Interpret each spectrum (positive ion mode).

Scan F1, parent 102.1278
strong (>30%): 102.1280 [C6H16N+ (precursor)]
medium (5-30%): 46.0647 [C2H8N+] 58.0643 [C3H8N+] 59.0599 72.0803 [C4H10N+] 74.0960 [C4H12N+] 97.0275
Annotation: Ion C6H16N+, likely [M+H]+ of C6H15N; structure open. It comes off at 1424 s.
Structure candidates for C6H15N [M+H]+, most likely first: Triethylamine, CCN(CC)CC 0.47; none of these 0.53

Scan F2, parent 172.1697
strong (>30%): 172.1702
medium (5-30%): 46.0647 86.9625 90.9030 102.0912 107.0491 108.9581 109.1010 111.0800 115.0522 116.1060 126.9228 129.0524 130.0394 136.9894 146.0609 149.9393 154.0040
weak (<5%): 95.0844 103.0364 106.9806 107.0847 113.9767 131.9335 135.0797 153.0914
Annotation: Ion formula C10H22NO+; adduct and structure open. A better scan would help confirm this. It comes off at 1425 s.

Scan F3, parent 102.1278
strong (>30%): 102.1277 [C6H16N+ (precursor)]
medium (5-30%): 58.0656 [C3H8N+] 58.0808 72.0859 74.0968 [C4H12N+] 90.0192
weak (<5%): 46.0655 [C2H8N+] 56.0575 59.0318 59.0590 59.0672 61.0288 99.0560
Annotation: Ion C6H16N+, likely [M+H]+ of C6H15N; structure open. It comes off at 1425 s.
Structure candidates for C6H15N [M+H]+, most likely first: Triethylamine, CCN(CC)CC 0.39; hexylamine, CCCCCCN 0.24; methanidyl(pentan-2-yl)azanium, [CH2-][NH2+]C(C)CCC 0.04; none of these 0.33

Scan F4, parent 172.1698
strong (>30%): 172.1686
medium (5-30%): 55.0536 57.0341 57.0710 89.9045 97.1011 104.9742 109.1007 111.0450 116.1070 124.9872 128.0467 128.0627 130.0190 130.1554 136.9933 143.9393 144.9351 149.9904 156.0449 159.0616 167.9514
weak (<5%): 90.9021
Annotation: Ion formula C10H22NO+; adduct and structure open. A better scan would help confirm this. It comes off at 1425 s.

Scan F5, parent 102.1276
strong (>30%): 102.1276 [C6H16N+ (precursor)]
medium (5-30%): 46.0647 [C2H8N+] 58.0649 [C3H8N+] 60.0437 61.0287 72.0818 [C4H10N+] 74.0969 [C4H12N+] 79.0179 88.0260
weak (<5%): 100.0771
Annotation: Tentatively Triethylamine, CCN(CC)CC (C6H15N, [M+H]+). Likely class: Organonitrogen compounds. A better scan would help confirm this. It comes off at 1427 s.
Structure candidates for C6H15N [M+H]+, most likely first: Triethylamine, CCN(CC)CC 0.61; none of these 0.39

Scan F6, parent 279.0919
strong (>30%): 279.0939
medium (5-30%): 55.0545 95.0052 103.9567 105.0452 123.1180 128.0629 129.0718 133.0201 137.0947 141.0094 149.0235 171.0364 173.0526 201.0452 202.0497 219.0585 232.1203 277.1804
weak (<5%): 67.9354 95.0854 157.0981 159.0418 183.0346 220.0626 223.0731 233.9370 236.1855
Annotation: Best ion formula, uncertain: C18H16OP+. It comes off at 1429 s.

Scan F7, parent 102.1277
strong (>30%): 102.1278 [C6H16N+ (precursor)]
medium (5-30%): 58.0288 58.0646 [C3H8N+] 74.0963 [C4H12N+]
weak (<5%): 46.0644 [C2H8N+] 58.0741 61.0286 90.0176
Annotation: Tentatively Triethylamine, CCN(CC)CC (C6H15N, [M+H]+). A better scan would help confirm this. It comes off at 1429 s.
Structure candidates for C6H15N [M+H]+, most likely first: Triethylamine, CCN(CC)CC 0.63; none of these 0.37

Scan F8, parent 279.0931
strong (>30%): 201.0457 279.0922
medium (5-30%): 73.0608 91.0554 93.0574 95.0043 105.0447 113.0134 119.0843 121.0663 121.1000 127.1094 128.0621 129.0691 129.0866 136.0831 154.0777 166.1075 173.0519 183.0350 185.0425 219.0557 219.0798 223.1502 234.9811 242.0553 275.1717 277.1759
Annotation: Tentatively Triphenylphosphine oxide, O=P(c1ccccc1)(c1ccccc1)c1ccccc1 (C18H15OP, [M+H]+). It comes off at 1430 s.

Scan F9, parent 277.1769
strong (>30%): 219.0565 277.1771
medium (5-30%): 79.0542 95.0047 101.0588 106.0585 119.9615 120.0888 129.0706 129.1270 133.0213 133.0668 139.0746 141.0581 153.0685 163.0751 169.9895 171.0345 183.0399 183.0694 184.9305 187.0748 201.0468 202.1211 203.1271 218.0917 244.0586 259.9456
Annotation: Small ions: 129.1270 C8H17O+, 79.0542 C6H7+. Formula: undetermined. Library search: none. It comes off at 1431 s.

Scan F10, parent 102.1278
strong (>30%): 74.0965 [C4H12N+] 102.1281 [C6H16N+ (precursor)]
medium (5-30%): 46.0651 [C2H8N+] 58.0651 [C3H8N+] 69.0345 88.0231 95.0494 97.0283
weak (<5%): 61.0359 100.0759
Annotation: Tentatively Triethylamine, CCN(CC)CC or a related isomer (C6H15N, [M+H]+). It comes off at 1431 s.
Structure candidates for C6H15N [M+H]+, most likely first: Triethylamine, CCN(CC)CC 0.46; none of these 0.54

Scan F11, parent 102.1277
strong (>30%): 58.0647 [C3H8N+] 72.0801 [C4H10N+] 102.1278 [C6H16N+ (precursor)]
medium (5-30%): 46.0662 59.0432 61.0275 61.0505 73.0877 74.0965 [C4H12N+] 75.0990
Annotation: Ion C6H16N+, likely [M+H]+ of C6H15N; structure open. Likely class: Organonitrogen compounds. It comes off at 1433 s.
Structure candidates for C6H15N [M+H]+, most likely first: Triethylamine, CCN(CC)CC 0.47; none of these 0.53

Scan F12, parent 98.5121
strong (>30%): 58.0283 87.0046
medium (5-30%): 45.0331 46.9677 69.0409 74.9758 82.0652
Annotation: Formula: undetermined. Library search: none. It comes off at 1436 s.

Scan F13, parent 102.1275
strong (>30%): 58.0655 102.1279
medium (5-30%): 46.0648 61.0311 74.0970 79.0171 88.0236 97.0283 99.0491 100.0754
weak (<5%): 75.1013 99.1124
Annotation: Ion formula C6H16N+; adduct and structure open. A better scan would help confirm this. It comes off at 1438 s.

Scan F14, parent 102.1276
strong (>30%): 102.1279 [C6H16N+ (precursor)]
medium (5-30%): 46.0656 [C2H8N+] 51.0229 57.0344 58.0650 [C3H8N+] 61.0273 66.9387 72.0806 [C4H10N+] 74.0968 [C4H12N+]
weak (<5%): 59.0632
Annotation: Ion C6H16N+, likely [M+H]+ of C6H15N; structure open. It comes off at 1443 s.
Structure candidates for C6H15N [M+H]+, most likely first: Triethylamine, CCN(CC)CC 0.46; none of these 0.54

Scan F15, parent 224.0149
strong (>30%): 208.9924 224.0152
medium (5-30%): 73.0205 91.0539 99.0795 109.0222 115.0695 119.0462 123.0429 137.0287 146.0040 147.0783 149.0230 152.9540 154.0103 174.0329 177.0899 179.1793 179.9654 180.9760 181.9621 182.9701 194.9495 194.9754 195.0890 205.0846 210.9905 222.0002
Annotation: Formula: undetermined. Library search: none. It comes off at 1444 s.

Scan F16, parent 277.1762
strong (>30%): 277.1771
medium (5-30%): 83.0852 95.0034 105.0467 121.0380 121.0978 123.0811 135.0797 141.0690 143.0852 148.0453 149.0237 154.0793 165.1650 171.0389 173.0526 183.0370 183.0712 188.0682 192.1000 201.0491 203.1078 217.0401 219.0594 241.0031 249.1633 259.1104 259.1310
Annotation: Small ions: 83.0852 C6H11+. Formula: undetermined. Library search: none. It comes off at 1445 s.

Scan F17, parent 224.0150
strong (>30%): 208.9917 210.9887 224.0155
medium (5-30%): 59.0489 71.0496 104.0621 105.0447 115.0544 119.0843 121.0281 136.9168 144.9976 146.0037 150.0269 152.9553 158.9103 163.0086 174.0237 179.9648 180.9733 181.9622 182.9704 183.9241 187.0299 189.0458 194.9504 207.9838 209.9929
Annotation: Formula: undetermined. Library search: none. It comes off at 1446 s.

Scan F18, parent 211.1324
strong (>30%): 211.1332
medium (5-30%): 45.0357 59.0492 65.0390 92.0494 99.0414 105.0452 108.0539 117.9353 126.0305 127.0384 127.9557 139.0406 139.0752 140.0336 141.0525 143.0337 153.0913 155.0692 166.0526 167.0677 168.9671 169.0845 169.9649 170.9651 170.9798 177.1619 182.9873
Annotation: Best ion formula, uncertain: C12H19O3+. It comes off at 1446 s.

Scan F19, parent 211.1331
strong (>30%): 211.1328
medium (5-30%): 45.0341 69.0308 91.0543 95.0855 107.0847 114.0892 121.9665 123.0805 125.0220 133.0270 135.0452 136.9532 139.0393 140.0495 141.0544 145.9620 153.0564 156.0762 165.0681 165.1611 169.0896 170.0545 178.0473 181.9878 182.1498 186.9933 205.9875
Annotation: Best ion formula, uncertain: C12H19O3+. A better scan would help confirm this. It comes off at 1448 s.

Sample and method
Organism or sample type: Stereospermum acuminatissimum
Study design: Dereplication of iridoid-type compounds in an extract of Stereospermum acuminatissimum using GNPS molecular networking.
Title: extraction of irridoids from stereospermum genus.
